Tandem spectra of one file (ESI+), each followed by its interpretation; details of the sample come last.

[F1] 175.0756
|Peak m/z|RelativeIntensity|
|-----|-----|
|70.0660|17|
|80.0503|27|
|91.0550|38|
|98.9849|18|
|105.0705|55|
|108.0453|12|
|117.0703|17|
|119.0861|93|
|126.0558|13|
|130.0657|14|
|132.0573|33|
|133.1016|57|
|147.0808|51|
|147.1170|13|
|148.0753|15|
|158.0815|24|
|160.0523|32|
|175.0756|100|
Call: Mass differences fit CO to 147.0808. Small ions: 147.0808 C10H11O+, 119.0861 C9H11+, 105.0705 C8H9+. Observed at 665 s.

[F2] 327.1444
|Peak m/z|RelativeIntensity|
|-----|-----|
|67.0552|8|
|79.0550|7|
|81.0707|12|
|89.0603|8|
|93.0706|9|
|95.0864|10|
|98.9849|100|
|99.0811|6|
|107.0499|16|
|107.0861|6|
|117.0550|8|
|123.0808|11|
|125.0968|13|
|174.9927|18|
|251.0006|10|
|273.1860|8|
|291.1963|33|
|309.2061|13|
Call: Ion formula C16H23O7+; adduct and structure open. This ion alone may not settle the call. Much of the strong signal is not assigned to this ion. Observed at 663 s.

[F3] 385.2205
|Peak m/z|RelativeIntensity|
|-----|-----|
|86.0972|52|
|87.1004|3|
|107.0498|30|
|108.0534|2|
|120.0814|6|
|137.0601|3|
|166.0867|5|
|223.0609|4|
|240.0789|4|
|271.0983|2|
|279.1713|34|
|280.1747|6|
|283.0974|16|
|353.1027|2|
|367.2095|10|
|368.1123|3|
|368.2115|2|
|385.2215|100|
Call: Small ions: 120.0814 C8H10N+, 107.0498 C7H7O+, 86.0972 C5H12N+. Observed at 658 s.

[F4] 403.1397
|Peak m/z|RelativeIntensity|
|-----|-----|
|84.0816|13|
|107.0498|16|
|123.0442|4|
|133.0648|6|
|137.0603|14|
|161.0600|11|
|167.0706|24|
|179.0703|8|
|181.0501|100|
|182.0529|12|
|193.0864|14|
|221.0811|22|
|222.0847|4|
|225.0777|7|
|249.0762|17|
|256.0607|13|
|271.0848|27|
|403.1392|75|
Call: Small ions: 107.0498 C7H7O+, 84.0816 C5H10N+. Observed at 664 s.

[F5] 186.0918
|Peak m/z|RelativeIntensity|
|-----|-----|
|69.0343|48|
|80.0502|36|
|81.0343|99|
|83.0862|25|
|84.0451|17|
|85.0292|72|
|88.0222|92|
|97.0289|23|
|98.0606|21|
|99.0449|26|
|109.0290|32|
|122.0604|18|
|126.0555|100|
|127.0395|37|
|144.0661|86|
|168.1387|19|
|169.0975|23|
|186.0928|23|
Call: Best ion formula, uncertain: C12H12NO+. Much of the strong signal is not assigned to this ion. Observed at 665 s.

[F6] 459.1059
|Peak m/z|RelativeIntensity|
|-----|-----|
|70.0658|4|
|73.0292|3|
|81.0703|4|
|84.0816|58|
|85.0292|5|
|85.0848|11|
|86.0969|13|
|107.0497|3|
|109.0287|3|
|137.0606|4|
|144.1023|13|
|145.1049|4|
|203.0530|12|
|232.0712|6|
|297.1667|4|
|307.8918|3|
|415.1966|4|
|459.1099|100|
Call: Small ions: 144.1023 C7H14NO2+, 86.0969 C5H12N+, 84.0816 C5H10N+. Observed at 659 s.

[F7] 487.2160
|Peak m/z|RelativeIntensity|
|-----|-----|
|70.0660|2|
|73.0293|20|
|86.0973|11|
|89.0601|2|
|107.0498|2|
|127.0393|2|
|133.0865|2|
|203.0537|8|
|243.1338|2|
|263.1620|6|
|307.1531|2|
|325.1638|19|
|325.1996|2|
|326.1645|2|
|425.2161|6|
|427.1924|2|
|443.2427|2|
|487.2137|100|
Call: Mass differences fit C6H10O5 to 325.1638. Small ions: 133.0865 C6H13O3+, 86.0973 C5H12N+, 73.0293 C3H5O2+. Observed at 664 s.

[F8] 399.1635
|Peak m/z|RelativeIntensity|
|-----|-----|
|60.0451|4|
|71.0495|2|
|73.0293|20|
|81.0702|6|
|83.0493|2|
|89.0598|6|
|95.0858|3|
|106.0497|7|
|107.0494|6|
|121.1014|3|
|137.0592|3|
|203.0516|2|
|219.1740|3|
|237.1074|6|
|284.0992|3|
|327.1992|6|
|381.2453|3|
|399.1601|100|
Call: Small ions: 89.0598 C4H9O2+, 81.0702 C6H9+, 73.0293 C3H5O2+. Observed at 663 s.

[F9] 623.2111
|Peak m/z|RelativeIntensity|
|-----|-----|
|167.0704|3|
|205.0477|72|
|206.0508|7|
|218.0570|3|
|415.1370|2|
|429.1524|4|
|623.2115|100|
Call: Likely formula C31H36O12 ([M+Na]+, ion C31H36NaO12+). Estimated probability 0.89. Observed at 663 s.

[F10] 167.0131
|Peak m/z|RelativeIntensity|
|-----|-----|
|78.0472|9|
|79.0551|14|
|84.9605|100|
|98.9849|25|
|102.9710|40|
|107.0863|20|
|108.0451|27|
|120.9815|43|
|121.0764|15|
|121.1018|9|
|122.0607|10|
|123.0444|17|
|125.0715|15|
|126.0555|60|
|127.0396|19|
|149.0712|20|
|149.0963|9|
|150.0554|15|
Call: Reads as calcium adduct ion (CaC5H7N2O2+). Estimated probability 0.65. Observed at 660 s.

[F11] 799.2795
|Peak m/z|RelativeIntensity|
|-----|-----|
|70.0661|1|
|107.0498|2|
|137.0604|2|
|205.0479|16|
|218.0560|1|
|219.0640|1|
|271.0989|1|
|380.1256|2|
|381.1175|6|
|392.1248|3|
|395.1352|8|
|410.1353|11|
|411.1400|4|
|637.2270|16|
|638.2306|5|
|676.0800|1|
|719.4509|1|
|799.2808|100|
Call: Mass differences fit C6H10O5 to 637.2270. Small ions: 137.0604 C8H9O2+, 107.0498 C7H7O+. Observed at 659 s.

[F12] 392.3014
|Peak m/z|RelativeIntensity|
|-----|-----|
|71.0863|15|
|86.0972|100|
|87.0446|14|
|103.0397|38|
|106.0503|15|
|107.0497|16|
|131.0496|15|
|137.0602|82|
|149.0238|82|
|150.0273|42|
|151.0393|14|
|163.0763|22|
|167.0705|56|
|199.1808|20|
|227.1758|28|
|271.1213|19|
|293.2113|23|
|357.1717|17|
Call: Small ions: 107.0497 C7H7O+, 103.0397 C4H7O3+, 86.0972 C5H12N+. Observed at 660 s.

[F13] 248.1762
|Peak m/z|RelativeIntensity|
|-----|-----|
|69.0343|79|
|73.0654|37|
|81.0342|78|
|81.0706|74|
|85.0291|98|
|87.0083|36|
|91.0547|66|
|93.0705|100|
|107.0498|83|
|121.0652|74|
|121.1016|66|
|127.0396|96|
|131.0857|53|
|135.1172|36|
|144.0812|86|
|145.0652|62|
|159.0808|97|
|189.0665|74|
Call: Small ions: 159.0808 C11H11O+, 144.0812 C10H10N+, 93.0705 C7H9+. Observed at 664 s.

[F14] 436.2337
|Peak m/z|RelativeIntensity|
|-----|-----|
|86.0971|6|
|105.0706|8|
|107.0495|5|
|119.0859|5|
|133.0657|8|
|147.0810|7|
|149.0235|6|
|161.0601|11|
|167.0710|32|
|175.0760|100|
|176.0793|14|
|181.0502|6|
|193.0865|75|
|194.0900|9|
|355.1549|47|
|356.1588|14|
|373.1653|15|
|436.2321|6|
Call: Likely formula C23H30O7 ([M+NH4]+, ion C23H34NO7+). Estimated probability 0.74. Observed at 662 s.

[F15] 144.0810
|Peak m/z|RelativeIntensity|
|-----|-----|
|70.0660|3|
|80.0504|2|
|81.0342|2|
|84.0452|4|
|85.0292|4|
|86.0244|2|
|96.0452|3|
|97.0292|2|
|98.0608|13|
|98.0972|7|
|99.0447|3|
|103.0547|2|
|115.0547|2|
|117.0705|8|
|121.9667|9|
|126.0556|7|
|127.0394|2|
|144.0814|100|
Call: Mass differences fit HCN to 117.0705. Best ion formula, uncertain: C10H10N+. Observed at 658 s.

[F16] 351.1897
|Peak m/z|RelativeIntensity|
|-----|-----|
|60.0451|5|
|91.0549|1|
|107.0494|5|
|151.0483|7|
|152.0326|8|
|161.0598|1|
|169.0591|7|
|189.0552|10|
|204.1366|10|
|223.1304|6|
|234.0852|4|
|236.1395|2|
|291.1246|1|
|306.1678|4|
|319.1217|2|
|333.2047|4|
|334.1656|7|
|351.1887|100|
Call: Small ions: 107.0494 C7H7O+, 91.0549 C7H7+, 60.0451 C2H6NO+. Candidate ion formulas, none certain: C16H28N2NaO5+ (score 0.23, explains 69%). Observed at 659 s.

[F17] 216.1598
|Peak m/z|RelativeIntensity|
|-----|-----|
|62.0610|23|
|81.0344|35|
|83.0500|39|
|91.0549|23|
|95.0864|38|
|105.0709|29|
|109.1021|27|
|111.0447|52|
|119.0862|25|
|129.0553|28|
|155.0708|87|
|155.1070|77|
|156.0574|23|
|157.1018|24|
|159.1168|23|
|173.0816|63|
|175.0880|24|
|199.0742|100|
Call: Likely formula C11H21NO3 ([M+H]+, ion C11H22NO3+). Estimated probability 0.77. Observed at 660 s.

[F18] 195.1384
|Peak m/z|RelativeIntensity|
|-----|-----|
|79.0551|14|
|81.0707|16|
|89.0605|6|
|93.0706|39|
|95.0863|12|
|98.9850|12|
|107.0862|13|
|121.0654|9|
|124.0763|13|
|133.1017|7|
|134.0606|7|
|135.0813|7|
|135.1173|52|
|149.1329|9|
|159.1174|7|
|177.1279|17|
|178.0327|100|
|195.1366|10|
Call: Mass differences fit H2O to 177.1279, C2H4O2 to 135.1173. Peaks explained: 177.1279 C12H17O+, 135.1173 C10H15+, 93.0706 C7H9+. Ion formula C12H19O2+; adduct and structure open. Estimated probability 1.00. Observed at 657 s.

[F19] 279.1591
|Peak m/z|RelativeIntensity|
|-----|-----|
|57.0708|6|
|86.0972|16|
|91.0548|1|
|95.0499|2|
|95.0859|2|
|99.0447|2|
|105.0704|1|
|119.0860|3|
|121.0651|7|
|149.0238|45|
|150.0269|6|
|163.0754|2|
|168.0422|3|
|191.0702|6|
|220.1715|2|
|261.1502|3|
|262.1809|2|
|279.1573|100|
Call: Small ions: 121.0651 C8H9O+, 119.0860 C9H11+, 86.0972 C5H12N+. Observed at 658 s.

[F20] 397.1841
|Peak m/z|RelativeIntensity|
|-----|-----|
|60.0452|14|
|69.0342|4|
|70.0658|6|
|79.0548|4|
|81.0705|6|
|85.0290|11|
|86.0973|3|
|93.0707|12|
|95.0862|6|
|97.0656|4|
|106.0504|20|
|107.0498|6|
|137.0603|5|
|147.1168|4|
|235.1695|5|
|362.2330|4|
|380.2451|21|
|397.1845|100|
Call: Small ions: 106.0504 C3H8NO3+, 93.0707 C7H9+, 60.0452 C2H6NO+. Observed at 657 s.

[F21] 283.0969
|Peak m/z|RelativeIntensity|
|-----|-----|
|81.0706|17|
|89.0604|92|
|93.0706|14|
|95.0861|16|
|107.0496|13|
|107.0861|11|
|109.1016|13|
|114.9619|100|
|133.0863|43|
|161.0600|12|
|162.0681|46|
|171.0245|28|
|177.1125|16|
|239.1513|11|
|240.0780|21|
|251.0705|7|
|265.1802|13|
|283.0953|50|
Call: Small ions: 133.0863 C6H13O3+, 89.0604 C4H9O2+, 81.0706 C6H9+. Observed at 665 s.

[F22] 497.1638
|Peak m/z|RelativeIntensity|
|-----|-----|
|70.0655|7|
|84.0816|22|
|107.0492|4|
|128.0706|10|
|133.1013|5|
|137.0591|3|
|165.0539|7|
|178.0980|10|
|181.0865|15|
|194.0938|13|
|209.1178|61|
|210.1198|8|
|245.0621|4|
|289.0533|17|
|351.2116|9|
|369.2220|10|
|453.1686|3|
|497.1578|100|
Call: Small ions: 107.0492 C7H7O+, 84.0816 C5H10N+, 70.0655 C4H8N+. Observed at 663 s.

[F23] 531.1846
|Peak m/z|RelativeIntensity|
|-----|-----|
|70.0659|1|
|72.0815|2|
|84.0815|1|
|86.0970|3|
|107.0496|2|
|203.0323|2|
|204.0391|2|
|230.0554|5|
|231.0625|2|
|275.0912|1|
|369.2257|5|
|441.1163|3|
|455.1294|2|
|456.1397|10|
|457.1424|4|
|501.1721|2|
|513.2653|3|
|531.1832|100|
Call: Small ions: 107.0496 C7H7O+, 86.0970 C5H12N+, 72.0815 C4H10N+. Observed at 665 s.

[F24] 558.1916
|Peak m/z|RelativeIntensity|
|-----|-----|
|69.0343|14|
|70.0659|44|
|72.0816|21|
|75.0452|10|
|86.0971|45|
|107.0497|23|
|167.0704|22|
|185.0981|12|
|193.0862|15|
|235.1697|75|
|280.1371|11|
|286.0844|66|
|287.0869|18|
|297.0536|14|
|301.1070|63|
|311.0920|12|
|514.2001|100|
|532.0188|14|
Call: Small ions: 107.0497 C7H7O+, 86.0971 C5H12N+, 70.0659 C4H8N+. Observed at 660 s.

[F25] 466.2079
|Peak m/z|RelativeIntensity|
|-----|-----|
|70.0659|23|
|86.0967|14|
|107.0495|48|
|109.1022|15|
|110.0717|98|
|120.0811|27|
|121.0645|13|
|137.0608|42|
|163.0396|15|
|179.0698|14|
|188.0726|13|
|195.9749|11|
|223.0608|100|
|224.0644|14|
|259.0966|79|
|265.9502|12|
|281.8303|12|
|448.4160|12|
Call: Small ions: 137.0608 C8H9O2+, 110.0717 C5H8N3+, 107.0495 C7H7O+. Observed at 660 s.

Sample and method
Species: Cyrtopodium glutiniferum
Instrument: Q Exactive Plus
Study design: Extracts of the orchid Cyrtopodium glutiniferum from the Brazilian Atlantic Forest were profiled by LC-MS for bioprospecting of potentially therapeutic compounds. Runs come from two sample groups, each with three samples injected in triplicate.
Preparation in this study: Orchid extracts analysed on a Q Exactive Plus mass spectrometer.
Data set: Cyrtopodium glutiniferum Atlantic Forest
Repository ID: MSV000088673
